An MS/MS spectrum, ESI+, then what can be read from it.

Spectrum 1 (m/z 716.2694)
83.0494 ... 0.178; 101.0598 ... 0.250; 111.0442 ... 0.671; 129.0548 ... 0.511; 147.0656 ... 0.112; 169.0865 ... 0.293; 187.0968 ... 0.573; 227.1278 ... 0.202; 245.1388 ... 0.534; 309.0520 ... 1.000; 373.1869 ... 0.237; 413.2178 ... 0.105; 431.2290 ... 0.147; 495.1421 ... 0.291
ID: Fragments with one fitting formula: 169.0865 C9H13O3+, 147.0656 C6H11O4+, 129.0548 C6H9O3+, 111.0442 C6H7O2+, 101.0598 C5H9O2+, 83.0494 C5H7O+. Ranked ion formulas (unconfirmed): C37H43NNaO12+, score 0.16. Eluted at 608 s.

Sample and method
Source given for the study: environmental samples
Acquired on: Q Exactive
Extract: solid-phase extraction (PPL)
Material: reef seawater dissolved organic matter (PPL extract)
Setting: coral reef, Moorea
Title: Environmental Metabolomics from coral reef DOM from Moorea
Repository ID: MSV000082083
